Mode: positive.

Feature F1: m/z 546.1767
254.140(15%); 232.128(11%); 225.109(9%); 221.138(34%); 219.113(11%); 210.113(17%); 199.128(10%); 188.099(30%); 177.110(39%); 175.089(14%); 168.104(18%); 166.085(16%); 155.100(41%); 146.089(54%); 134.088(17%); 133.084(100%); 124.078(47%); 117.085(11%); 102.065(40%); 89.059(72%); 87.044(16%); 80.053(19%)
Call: Small ions: 102.065 C3H8N3O+, 89.059 C4H9O2+, 87.044 C4H7O2+. Often a marker: 89.059 (polyethylene glycol unit); isomers are possible. Observed at 4.3 min.

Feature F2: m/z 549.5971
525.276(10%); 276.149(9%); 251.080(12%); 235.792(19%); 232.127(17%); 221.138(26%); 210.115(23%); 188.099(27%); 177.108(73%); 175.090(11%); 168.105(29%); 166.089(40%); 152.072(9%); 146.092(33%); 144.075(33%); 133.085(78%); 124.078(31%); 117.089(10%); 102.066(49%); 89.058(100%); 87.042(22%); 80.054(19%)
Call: Small ions: 152.072 C8H10NO2+, 146.092 C5H12N3O2+. Observed at 4.3 min.

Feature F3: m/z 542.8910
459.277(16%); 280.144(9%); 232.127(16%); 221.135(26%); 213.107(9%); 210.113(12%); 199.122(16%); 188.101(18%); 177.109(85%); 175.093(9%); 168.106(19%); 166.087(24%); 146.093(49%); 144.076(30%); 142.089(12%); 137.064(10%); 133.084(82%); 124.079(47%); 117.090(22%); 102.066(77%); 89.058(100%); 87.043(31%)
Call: Small ions: 144.076 C5H10N3O2+, 87.043 C4H7O2+. Observed at 4.3 min.

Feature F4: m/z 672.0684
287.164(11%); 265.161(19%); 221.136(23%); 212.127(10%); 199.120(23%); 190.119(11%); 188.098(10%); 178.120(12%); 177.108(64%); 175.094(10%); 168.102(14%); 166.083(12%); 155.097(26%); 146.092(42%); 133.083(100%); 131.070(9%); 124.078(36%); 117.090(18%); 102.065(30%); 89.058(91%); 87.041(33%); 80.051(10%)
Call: Small ions: 146.092 C5H12N3O2+, 102.065 C3H8N3O+. Observed at 4.4 min.

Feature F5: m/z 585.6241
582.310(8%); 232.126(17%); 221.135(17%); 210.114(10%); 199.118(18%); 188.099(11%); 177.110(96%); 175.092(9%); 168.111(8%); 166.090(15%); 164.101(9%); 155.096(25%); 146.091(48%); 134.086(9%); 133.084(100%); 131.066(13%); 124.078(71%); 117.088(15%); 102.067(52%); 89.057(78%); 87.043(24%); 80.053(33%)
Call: Small ions: 146.091 C5H12N3O2+, 87.043 C4H7O2+. Observed at 4.4 min.

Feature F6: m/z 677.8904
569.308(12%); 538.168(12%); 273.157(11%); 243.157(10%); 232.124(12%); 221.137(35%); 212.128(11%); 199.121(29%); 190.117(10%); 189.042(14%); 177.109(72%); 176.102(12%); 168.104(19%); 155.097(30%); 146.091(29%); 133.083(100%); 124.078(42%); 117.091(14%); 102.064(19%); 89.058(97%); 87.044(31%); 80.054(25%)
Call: Small ions: 89.058 C4H9O2+, 87.044 C4H7O2+. Often a marker: 89.058 (polyethylene glycol unit); isomers are possible. Observed at 4.4 min.

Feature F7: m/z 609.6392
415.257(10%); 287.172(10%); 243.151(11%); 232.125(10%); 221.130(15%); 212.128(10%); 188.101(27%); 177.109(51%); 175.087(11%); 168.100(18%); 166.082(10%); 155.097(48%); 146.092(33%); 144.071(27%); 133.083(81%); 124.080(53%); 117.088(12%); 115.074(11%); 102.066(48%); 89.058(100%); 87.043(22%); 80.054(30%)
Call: Small ions: 146.092 C5H12N3O2+, 87.043 C4H7O2+. Observed at 4.4 min.

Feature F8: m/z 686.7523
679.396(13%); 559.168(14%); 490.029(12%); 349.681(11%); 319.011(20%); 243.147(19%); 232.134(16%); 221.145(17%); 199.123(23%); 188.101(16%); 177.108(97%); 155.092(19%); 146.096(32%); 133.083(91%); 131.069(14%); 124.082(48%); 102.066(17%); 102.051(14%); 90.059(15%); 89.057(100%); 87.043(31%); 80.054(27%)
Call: Small ions: 146.096 C10H12N+, 87.043 C4H7O2+. Observed at 4.4 min.

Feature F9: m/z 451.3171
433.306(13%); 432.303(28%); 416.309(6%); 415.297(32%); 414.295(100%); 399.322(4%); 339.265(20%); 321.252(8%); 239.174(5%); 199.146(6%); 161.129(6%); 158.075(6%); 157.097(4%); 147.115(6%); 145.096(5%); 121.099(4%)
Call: Best ion formula, uncertain: C25H43N2O5+. A better scan would help confirm this. Much of the strong signal is not assigned to this ion. Observed at 4.7 min.

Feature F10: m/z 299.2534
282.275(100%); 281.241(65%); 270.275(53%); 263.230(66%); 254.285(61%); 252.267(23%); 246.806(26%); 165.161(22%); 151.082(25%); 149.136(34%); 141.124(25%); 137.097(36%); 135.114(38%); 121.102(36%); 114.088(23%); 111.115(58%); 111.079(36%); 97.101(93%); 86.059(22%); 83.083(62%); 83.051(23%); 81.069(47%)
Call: Small ions: 97.101 C7H13+, 86.059 C4H8NO+. Observed at 5.9 min.

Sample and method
Organism or sample type: Homo sapiens
MS platform: impact
Study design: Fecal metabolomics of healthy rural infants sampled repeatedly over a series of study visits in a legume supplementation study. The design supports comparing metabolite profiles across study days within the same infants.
Clinical group: healthy
Time: day 12
Extract: ethanol-water (9:1)
Material: feces
Method: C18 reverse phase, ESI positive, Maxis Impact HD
Dataset: Malawi Legume Study
Repository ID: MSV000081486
